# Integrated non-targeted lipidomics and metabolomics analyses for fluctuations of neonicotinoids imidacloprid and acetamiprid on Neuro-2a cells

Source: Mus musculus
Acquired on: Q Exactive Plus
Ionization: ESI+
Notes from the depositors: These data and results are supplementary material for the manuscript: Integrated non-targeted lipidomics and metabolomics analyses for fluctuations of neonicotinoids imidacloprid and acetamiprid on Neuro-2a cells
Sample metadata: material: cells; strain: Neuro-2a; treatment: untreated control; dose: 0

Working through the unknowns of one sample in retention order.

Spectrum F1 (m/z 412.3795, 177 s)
High [over 30%] at m/z 133.065 [C9H9O+] 255.232 [C16H31O2+] 312.290 [C19H38NO2+] 412.379 [C25H50NO3+ precursor].
Mid [5 to 30%] at m/z 62.061 [C2H8NO+] 85.066 [C5H9O+] 102.092 [C5H12NO+] 105.037 122.064 123.117 134.069 272.259 [C16H34NO2+] 313.294 327.079 348.290.
Low [up to 5%] at m/z 111.045 184.170 250.940 256.236 273.262 301.142 349.294 356.316.
-> Best ion formula, uncertain: C25H50NO3+.
Candidates for C25H49NO3 [M+H]+, with the chance of each: CCCCCCCCCCCCCC(=O)OCCN1C(C)(C)CC(O)CC1(C)C (in silico), p=0.16; none of these, p=0.84

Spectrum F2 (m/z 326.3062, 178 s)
High [over 30%] at m/z 80.949 89.061 98.985 263.201 326.307 [C20H40NO2+ precursor].
Mid [5 to 30%] at m/z 57.071 [C4H9+] 69.071 [C5H9+] 71.086 [C5H11+] 81.071 [C6H9+] 82.946 83.086 [C6H11+] 95.086 [C7H11+] 97.102 [C7H13+] 99.092 100.076 109.102 [C8H13+] 111.118 [C8H15+] 116.995 121.102 [C9H13+] 123.117 133.086 137.097 [C9H13O+] 141.128 [C9H17O+] 174.993 256.905 264.205 274.916 296.297 [C19H38NO+ (CH2O lost)].
-> Likely formula C20H36O2 ([M+NH4]+, ion C20H40NO2+).

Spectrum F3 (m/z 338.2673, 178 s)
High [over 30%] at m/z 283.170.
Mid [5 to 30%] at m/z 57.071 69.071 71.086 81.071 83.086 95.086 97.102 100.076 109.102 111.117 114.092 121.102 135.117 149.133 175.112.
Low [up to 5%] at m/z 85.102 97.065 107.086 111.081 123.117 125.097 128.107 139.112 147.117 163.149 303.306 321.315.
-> The ion is C18H37NNaO3+. Another ion of the same compound would help confirm this. Some main peaks are unassigned, so the spectrum may be mixed.

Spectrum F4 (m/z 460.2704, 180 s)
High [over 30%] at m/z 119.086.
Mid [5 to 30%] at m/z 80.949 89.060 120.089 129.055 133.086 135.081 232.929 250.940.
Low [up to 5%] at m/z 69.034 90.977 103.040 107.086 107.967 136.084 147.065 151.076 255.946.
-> By mass alone: 119.086 C9H11+, 89.060 C4H9O2+. Tentative formulas, best first: C26H38NO6+ (score 0.43, explains 64%). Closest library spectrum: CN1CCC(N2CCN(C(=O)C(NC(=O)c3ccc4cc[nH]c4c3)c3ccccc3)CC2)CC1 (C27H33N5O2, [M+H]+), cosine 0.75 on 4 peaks; too weak to name it.

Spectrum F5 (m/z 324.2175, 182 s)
High [over 30%] at m/z 80.949 81.071 [C6H9+] 91.055 [C7H7+] 95.086 [C7H11+] 137.097 [C9H13O+] 149.023 [C8H5O3+] 263.201 [C17H27O2+ (CH3NO2 lost)].
Mid [5 to 30%] at m/z 57.071 [C4H9+] 62.061 71.086 [C5H11+] 83.086 [C6H11+] 90.978 97.102 [C7H13+] 98.105 107.086 [C8H11+] 109.101 [C8H13+] 121.102 [C9H13+] 123.117 135.081 [C9H11O+] 135.117 [C10H15+] 149.133 [C11H17+] 232.929 250.939 256.905 258.938 270.959 274.915 296.885.
-> Best ion formula, uncertain: C18H30NO4+.

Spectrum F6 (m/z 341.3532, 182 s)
High [over 30%] at m/z 296.296 [C19H38NO+ (C2H7N lost)] 341.354 [C21H45N2O+ precursor].
Mid [5 to 30%] at m/z 80.949 283.170 284.173 297.299.
Low [up to 5%] at m/z 57.071 82.946 86.097 121.102 157.065 175.112 176.116 186.222 285.177 312.887.
-> [M+H]+ of C21H44N2O; a weak lead is N-[3-(dimethylamino)propyl]hexadecanamide, CCCCCCCCCCCCCCCC(=O)NCCCN(C)C or something close to it.
Candidates for C21H44N2O [M+H]+, with the chance of each: N-[3-(dimethylamino)propyl]hexadecanamide, CCCCCCCCCCCCCCCC(=O)NCCCN(C)C, p=0.57; none of these, p=0.43

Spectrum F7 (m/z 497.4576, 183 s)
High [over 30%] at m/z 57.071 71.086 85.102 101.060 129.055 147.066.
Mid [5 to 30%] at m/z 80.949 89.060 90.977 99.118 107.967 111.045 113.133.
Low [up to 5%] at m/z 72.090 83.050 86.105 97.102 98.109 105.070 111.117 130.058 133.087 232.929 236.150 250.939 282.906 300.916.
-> Tentative formulas, best first: C31H61O4+ (score 0.90, explains 84%). The first would be C31H60O4 as [M+H]+. If C31H61O4+: assigned ions: 147.066 C6H11O4+, 129.055 C6H9O3+, 113.133 C8H17+, 111.045 C6H7O2+, 105.070 C8H9+, 101.060 C5H9O2+, 99.118 C7H15+, 85.102 C6H13+, 83.050 C5H7O+, 71.086 C5H11+, 57.071 C4H9+.

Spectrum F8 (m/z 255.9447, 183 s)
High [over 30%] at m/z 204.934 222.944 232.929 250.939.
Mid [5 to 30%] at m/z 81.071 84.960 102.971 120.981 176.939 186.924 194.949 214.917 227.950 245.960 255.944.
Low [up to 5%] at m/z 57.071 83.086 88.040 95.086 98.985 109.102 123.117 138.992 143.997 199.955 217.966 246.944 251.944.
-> Reads as inorganic or metal-containing ion.

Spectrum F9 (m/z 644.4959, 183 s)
High [over 30%] at m/z 89.060 [C4H9O2+] 133.086 [C6H13O3+].
Mid [5 to 30%] at m/z 57.071 [C4H9+] 71.086 [C5H11+] 73.066 [C4H9O+] 85.102 [C6H13+] 87.045 [C4H7O2+] 105.070 [C8H9+] 107.071 [C4H11O3+] 113.108 114.067 117.092 [C6H13O2+] 177.113 [C8H17O4+].
Low [up to 5%] at m/z 80.949 90.064 97.102 99.118 113.133 119.086 130.087 134.090.
-> [M+NH4]+ of C32H66O11; a weak lead is CCCCCCCCCCCCOCCOCCOCCOCCOCCOCCOCCOCCOCCOCCO or something close to it. Likely class: Organooxygen compounds.
Candidates for C32H66O11 [M+NH4]+, with the chance of each: CCCCCCCCCCCCOCCOCCOCCOCCOCCOCCOCCOCCOCCOCCO, p=0.52; none of these, p=0.48

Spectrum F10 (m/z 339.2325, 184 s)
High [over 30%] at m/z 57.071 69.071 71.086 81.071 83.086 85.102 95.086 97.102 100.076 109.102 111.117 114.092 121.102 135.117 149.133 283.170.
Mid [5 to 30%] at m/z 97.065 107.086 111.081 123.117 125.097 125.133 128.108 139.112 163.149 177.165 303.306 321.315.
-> Precursor loses C4H8 to 283.170. By mass alone: 163.149 C12H19+, 149.133 C11H17+, 135.117 C10H15+, 128.108 C7H14NO+, 125.133 C9H17+, 125.097 C8H13O+, 121.102 C9H13+, 114.092 C6H12NO+, 111.117 C8H15+, 111.081 C7H11O+, 109.102 C8H13+, 107.086 C8H11+, 100.076 C5H10NO+, 97.102 C7H13+, 97.065 C6H9O+, 95.086 C7H11+, 85.102 C6H13+, 83.086 C6H11+, 81.071 C6H9+, 71.086 C5H11+, 69.071 C5H9+, 57.071 C4H9+.

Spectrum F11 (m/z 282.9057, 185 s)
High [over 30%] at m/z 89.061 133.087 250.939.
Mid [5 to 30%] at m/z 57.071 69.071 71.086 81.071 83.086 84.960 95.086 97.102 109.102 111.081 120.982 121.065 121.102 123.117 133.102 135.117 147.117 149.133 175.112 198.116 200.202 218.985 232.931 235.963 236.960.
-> By mass alone: 81.071 C6H9+, 71.086 C5H11+, 57.071 C4H9+.

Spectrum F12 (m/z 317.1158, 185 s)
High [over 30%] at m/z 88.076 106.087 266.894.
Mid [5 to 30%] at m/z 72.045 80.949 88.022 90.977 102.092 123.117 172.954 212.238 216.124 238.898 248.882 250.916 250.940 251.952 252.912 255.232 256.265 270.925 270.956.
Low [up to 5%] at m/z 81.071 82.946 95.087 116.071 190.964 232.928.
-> By mass alone: 106.087 C4H12NO2+, 102.092 C5H12NO+, 88.076 C4H10NO+, 72.045 C3H6NO+.

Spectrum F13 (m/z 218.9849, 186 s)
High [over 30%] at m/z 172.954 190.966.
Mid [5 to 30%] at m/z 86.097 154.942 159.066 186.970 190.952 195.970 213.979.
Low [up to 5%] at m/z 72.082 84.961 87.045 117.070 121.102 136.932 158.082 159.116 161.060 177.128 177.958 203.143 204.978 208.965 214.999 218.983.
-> Probably not a sample metabolite as such: iron adduct ion, FeC8H7N2O2+.

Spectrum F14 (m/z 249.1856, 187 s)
High [over 30%] at m/z 161.097 [C11H13O+ (C5H12O lost)].
Mid [5 to 30%] at m/z 150.068 [C9H10O2+•] 160.125 162.100 176.120.
Low [up to 5%] at m/z 79.055 118.078 133.102 151.072 191.071 232.076.
-> Likely formula C16H24O2 ([M+H]+, ion C16H25O2+).

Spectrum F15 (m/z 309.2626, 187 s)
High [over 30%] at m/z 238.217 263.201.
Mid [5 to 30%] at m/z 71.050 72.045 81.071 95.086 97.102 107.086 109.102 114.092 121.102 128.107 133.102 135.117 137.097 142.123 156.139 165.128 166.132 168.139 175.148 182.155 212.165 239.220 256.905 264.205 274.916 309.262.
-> The ion is C19H34NO2+. What was isolated is the M+1 isotope of that ion.

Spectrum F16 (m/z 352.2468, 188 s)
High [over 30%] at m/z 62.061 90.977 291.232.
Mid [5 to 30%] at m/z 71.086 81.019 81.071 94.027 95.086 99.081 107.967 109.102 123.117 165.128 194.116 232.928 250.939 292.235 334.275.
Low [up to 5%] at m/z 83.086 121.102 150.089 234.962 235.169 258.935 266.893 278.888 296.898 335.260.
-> By mass alone: 109.102 C8H13+, 99.081 C6H11O+, 95.086 C7H11+, 81.071 C6H9+, 71.086 C5H11+, 62.061 C2H8NO+.

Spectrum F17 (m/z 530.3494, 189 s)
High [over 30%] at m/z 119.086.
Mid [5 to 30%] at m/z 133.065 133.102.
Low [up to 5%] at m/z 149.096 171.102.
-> Tentative formulas, best first: C31H48NO6+ (score 0.81, explains 100%). If C31H48NO6+: assigned ions: 133.102 C10H13+, 133.065 C9H9O+, 119.086 C9H11+.

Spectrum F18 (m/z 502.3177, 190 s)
High [over 30%] at m/z 89.060 133.102 [C10H13+].
Mid [5 to 30%] at m/z 80.949 85.066 [C5H9O+] 87.045 [C4H7O2+] 90.977 98.107 107.967 111.081 [C7H11O+] 133.087 134.105 149.096 [C10H13O+] 153.091 [C9H13O2+] 171.102 [C9H15O3+] 232.928 236.150 [C10H22NO5+] 237.154 250.940 299.062 414.826.
Low [up to 5%] at m/z 73.029 [C3H5O2+] 102.092 109.065 [C7H9O+] 127.076 [C7H11O2+] 147.081 [C10H11O+] 220.935 358.867 390.832.
-> [M+NH4]+ of C29H40O6, probably CCCc1ccc(C2OC(C(O)CO)C3OC(c4ccc(CCC)cc4)OC(CCC)C3O2)cc1.
Candidates for C29H40O6 [M+NH4]+, with the chance of each: CCCc1ccc(C2OC(C(O)CO)C3OC(c4ccc(CCC)cc4)OC(CCC)C3O2)cc1, p=0.84; none of these, p=0.16

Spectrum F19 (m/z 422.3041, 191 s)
High [over 30%] at m/z 80.949 89.060 90.977 133.065 [C9H9O+] 133.086 352.838.
Mid [5 to 30%] at m/z 57.071 [C4H9+] 71.086 [C5H11+] 80.055 81.071 [C6H9+] 82.946 83.086 [C6H11+] 85.102 [C6H13+] 87.045 [C4H7O2+] 95.017 95.086 [C7H11+] 98.110 103.040 [C4H7O3+] 121.102 [C9H13+] 123.117 164.921 171.138 [C10H19O2+] 176.962 202.108 220.935 232.929 250.939 402.801.
-> The ion is C23H45KNO3+. Another ion of the same compound would help confirm this.
